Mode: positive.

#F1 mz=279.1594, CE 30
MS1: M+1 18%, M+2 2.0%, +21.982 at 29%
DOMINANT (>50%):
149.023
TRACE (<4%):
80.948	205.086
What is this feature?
Tentatively Dibutyl phthalate, CCCCOC(=O)c1ccccc1C(=O)OCCCC or a related isomer (C16H22O4, [M+H]+). Class: Benzene and substituted derivatives. Retention 89 s.
Structure candidates for C16H22O4 [M+H]+, most likely first: Dibutyl phthalate, CCCCOC(=O)c1ccccc1C(=O)OCCCC (0.38); Diisobutyl phthalate, CC(C)COC(=O)c1ccccc1C(=O)OCC(C)C (0.04); Octyl hydrogen phthalate, CCCCCCCCOC(=O)c1ccccc1C(=O)O (0.03); other (0.55)
Assigned peaks: m/z 149.023 C8H5O3+

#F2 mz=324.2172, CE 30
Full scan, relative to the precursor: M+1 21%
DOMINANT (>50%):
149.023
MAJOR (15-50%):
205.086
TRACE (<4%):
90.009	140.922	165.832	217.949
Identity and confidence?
Ion C18H30NO4+, likely [M+NH4]+ of C18H26O4; structure open. Class: Benzene and substituted derivatives. Retention 89 s.
Structure candidates for C18H26O4 [M+NH4]+, most likely first: 1-O-butyl 2-O-hexyl benzene-1,2-dicarboxylate, CCCCCCOC(=O)c1ccccc1C(=O)OCCCC (0.13); other (0.87)
Assigned peaks: m/z 149.023 C8H5O3+

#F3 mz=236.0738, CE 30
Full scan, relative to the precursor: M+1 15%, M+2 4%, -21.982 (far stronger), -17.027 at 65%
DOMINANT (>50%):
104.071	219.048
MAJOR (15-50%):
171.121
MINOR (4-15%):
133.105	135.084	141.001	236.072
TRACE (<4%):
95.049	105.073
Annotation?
Ion formula probably C12H14NO2S+. Another ion of the same compound would help confirm this. Retention 90 s.
Assigned peaks: m/z 236.072 precursor; m/z 219.048 C12H11O2S+ (loss of NH3); m/z 141.001 C6H5O2S+ (loss of C6H9N)

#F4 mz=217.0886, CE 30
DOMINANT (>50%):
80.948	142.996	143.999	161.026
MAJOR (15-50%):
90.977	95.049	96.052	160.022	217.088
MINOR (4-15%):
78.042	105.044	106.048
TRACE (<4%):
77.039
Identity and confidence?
Mass differences fit C4H8 to 161.026. Fragments with one fitting formula: 95.049 C6H7O+. Retention 90 s.

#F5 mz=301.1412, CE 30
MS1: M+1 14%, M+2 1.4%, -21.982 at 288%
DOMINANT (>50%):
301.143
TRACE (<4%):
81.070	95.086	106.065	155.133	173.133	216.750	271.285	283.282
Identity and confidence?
Ion formula C16H22NaO4+; adduct and structure open. Another ion of the same compound would help confirm this. Retention 90 s.

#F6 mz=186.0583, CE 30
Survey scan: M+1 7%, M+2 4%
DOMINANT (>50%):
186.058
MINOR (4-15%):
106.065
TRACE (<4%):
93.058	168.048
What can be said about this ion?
Ion formula probably C8H12NO2S+. This spectrum alone may not be enough to confirm it. Retention 91 s.
Assigned peaks: m/z 186.058 precursor; m/z 168.048 C8H10NOS+ (loss of H2O); m/z 106.065 C7H8N+ (loss of CH4O2S); m/z 93.058 C6H7N+•

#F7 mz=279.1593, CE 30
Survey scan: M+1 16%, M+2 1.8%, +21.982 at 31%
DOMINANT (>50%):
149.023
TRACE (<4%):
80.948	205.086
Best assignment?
Ion C16H23O4+, likely [M+H]+ of C16H22O4; structure open. Class: Benzene and substituted derivatives. Retention 91 s.
Structure candidates for C16H22O4 [M+H]+, most likely first: Dibutyl phthalate, CCCCOC(=O)c1ccccc1C(=O)OCCCC (0.38); Diisobutyl phthalate, CC(C)COC(=O)c1ccccc1C(=O)OCC(C)C (0.04); Octyl hydrogen phthalate, CCCCCCCCOC(=O)c1ccccc1C(=O)O (0.03); other (0.55)
Assigned peaks: m/z 149.023 C8H5O3+

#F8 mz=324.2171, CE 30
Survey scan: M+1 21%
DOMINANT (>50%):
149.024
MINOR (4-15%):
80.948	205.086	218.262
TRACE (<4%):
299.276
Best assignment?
Ion C18H30NO4+, likely [M+NH4]+ of C18H26O4; structure open. Class: Benzene and substituted derivatives. Retention 91 s.
Structure candidates for C18H26O4 [M+NH4]+, most likely first: 1-O-butyl 2-O-hexyl benzene-1,2-dicarboxylate, CCCCCCOC(=O)c1ccccc1C(=O)OCCCC (0.12); other (0.88)
Assigned peaks: m/z 149.024 C8H5O3+

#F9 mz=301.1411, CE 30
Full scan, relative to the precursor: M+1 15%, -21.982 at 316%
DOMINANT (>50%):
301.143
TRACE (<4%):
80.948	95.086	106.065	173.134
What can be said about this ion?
Tentatively Dibutyl phthalate, CCCCOC(=O)c1ccccc1C(=O)OCCCC or a related isomer (C16H22O4, [M+Na]+). Class: Benzene and substituted derivatives. Another ion of the same compound would help confirm this. Retention 93 s.
Assigned peaks: m/z 301.143 precursor; m/z 173.134 C13H17+; m/z 95.086 C7H11+

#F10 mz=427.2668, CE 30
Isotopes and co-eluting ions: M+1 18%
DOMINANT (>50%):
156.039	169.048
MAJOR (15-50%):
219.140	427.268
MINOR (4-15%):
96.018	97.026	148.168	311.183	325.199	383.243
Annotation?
Ion formula probably C21H40NaO7+. A better scan would help confirm this. Retention 93 s.
Assigned peaks: m/z 427.268 precursor; m/z 325.199 C16H30NaO5+; m/z 311.183 C15H28NaO5+; m/z 169.048 C6H10NaO4+; m/z 97.026 C3H6NaO2+

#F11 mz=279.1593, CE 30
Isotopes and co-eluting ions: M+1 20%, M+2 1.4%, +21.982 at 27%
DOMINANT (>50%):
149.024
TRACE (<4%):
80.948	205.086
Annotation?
Ion C16H23O4+, likely [M+H]+ of C16H22O4; structure open. Class: Benzene and substituted derivatives. Retention 93 s.
Structure candidates for C16H22O4 [M+H]+, most likely first: Dibutyl phthalate, CCCCOC(=O)c1ccccc1C(=O)OCCCC (0.42); Diisobutyl phthalate, CC(C)COC(=O)c1ccccc1C(=O)OCC(C)C (0.04); Octyl hydrogen phthalate, CCCCCCCCOC(=O)c1ccccc1C(=O)O (0.04); other (0.50)
Assigned peaks: m/z 149.024 C8H5O3+

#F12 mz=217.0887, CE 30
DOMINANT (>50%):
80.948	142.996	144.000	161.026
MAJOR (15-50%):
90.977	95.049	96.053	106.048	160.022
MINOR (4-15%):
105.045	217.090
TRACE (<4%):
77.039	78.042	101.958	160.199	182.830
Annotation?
Mass differences fit C4H8 to 161.026. Fragments with one fitting formula: 95.049 C6H7O+. Retention 94 s.

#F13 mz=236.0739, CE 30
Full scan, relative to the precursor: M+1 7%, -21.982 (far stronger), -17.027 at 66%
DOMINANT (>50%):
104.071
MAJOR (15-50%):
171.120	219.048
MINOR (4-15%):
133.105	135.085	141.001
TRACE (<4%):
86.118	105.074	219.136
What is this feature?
Ion formula probably C12H14NO2S+. Another ion of the same compound would help confirm this. Retention 94 s.
Assigned peaks: m/z 219.048 C12H11O2S+ (loss of NH3); m/z 141.001 C6H5O2S+ (loss of C6H9N)

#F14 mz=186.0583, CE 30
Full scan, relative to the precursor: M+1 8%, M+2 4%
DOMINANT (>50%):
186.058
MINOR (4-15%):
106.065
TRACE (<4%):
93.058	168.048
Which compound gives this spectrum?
Ion formula probably C8H12NO2S+. This spectrum alone may not be enough to confirm it. Retention 95 s.
Assigned peaks: m/z 186.058 precursor; m/z 168.048 C8H10NOS+ (loss of H2O); m/z 106.065 C7H8N+ (loss of CH4O2S); m/z 93.058 C6H7N+•

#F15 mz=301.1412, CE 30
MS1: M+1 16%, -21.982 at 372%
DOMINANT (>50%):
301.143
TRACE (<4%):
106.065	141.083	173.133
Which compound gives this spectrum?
Ion formula C16H22NaO4+; adduct and structure open. Another ion of the same compound would help confirm this. Retention 96 s.

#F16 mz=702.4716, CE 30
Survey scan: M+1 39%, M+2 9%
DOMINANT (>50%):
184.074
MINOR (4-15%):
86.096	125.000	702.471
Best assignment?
Ion formula probably C37H69NO9P+. Retention 96 s.
Assigned peaks: m/z 702.471 precursor; m/z 184.074 C5H15NO4P+; m/z 125.000 C2H6O4P+; m/z 86.096 C5H12N+

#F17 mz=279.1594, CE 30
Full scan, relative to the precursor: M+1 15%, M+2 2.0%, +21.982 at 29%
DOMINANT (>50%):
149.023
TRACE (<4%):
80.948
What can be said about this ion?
Tentatively Dibutyl phthalate, CCCCOC(=O)c1ccccc1C(=O)OCCCC or a related isomer (C16H22O4, [M+H]+). Class: Benzene and substituted derivatives. Retention 96 s.
Structure candidates for C16H22O4 [M+H]+, most likely first: Dibutyl phthalate, CCCCOC(=O)c1ccccc1C(=O)OCCCC (0.41); Diisobutyl phthalate, CC(C)COC(=O)c1ccccc1C(=O)OCC(C)C (0.04); Octyl hydrogen phthalate, CCCCCCCCOC(=O)c1ccccc1C(=O)O (0.04); other (0.51)
Assigned peaks: m/z 149.023 C8H5O3+

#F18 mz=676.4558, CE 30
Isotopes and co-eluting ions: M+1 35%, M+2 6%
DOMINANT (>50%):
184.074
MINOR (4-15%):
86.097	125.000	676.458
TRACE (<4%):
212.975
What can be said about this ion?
Ion formula probably C35H67NO9P+. Retention 96 s.
Assigned peaks: m/z 676.458 precursor; m/z 184.074 C5H15NO4P+; m/z 125.000 C2H6O4P+; m/z 86.097 C5H12N+

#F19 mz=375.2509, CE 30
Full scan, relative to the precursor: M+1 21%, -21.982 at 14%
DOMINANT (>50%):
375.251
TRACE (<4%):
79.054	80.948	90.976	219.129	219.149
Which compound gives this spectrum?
Ion formula C21H36NaO4+; adduct and structure open. A better scan would help confirm this. Retention 96 s.

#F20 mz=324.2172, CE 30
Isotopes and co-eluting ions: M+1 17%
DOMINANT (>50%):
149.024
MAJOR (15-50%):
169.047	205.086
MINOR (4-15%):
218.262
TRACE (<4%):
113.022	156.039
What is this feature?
Ion C18H30NO4+, likely [M+NH4]+ of C18H26O4; structure open. Class: Benzene and substituted derivatives. Retention 97 s.
Structure candidates for C18H26O4 [M+NH4]+, most likely first: 1-O-butyl 2-O-hexyl benzene-1,2-dicarboxylate, CCCCCCOC(=O)c1ccccc1C(=O)OCCCC (0.12); other (0.88)
Assigned peaks: m/z 149.024 C8H5O3+

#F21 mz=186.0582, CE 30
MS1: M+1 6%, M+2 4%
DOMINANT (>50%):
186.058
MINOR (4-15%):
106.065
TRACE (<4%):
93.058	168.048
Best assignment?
Ion formula probably C8H12NO2S+. This spectrum alone may not be enough to confirm it. Retention 98 s.
Assigned peaks: m/z 186.058 precursor; m/z 168.048 C8H10NOS+ (loss of H2O); m/z 106.065 C7H8N+ (loss of CH4O2S); m/z 93.058 C6H7N+•

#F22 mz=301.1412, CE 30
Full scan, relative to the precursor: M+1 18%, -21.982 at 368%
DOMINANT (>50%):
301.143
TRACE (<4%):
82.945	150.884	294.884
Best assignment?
Ion formula C16H22NaO4+; adduct and structure open. Another ion of the same compound would help confirm this. Retention 98 s.

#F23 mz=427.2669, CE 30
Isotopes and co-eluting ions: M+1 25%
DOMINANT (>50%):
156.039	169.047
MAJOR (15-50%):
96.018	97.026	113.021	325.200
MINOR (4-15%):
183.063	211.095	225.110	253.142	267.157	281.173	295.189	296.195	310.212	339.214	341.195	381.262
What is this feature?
Ion formula probably C21H40NaO7+. A better scan would help confirm this. Retention 98 s.
Assigned peaks: m/z 381.262 C20H38NaO5+ (loss of CH2O2); m/z 339.214 C17H32NaO5+ (loss of C4H8O2); m/z 325.200 C16H30NaO5+; m/z 295.189 C15H28NaO4+; m/z 281.173 C14H26NaO4+; m/z 267.157 C13H24NaO4+; m/z 253.142 C12H22NaO4+; m/z 225.110 C10H18NaO4+; m/z 211.095 C9H16NaO4+; m/z 183.063 C7H12NaO4+; m/z 169.047 C6H10NaO4+; m/z 113.021 C3H6NaO3+; m/z 97.026 C3H6NaO2+

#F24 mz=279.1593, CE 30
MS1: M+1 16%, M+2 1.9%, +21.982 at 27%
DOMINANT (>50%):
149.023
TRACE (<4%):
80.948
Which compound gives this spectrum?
Ion C16H23O4+, likely [M+H]+ of C16H22O4; structure open. Class: Benzene and substituted derivatives. Retention 98 s.
Structure candidates for C16H22O4 [M+H]+, most likely first: Dibutyl phthalate, CCCCOC(=O)c1ccccc1C(=O)OCCCC (0.38); Octyl hydrogen phthalate, CCCCCCCCOC(=O)c1ccccc1C(=O)O (0.04); Diisobutyl phthalate, CC(C)COC(=O)c1ccccc1C(=O)OCC(C)C (0.03); other (0.55)
Assigned peaks: m/z 149.023 C8H5O3+

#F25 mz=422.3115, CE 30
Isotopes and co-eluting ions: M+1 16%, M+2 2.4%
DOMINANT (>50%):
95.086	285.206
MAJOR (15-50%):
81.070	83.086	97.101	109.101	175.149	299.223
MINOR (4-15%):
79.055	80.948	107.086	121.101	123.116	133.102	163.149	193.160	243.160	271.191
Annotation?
Ion formula probably C21H44NO7+. Another ion of the same compound would help confirm this. Retention 99 s.
Assigned peaks: m/z 193.160 C13H21O+; m/z 175.149 C13H19+; m/z 163.149 C12H19+; m/z 133.102 C10H13+; m/z 123.116 C9H15+; m/z 121.101 C9H13+; m/z 109.101 C8H13+; m/z 107.086 C8H11+; m/z 97.101 C7H13+; m/z 95.086 C7H11+; m/z 83.086 C6H11+; m/z 81.070 C6H9+; m/z 79.055 C6H7+

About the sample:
Organism: Arabidopsis thaliana
Mass spectrometer: Thermo Q Exactive HF hybrid Orbitrap
Method: lipidomics, CSH C18, positive mode
Material: plant tissue
Dataset: Arabidopsis Nit1 knockout metabolomics
Repository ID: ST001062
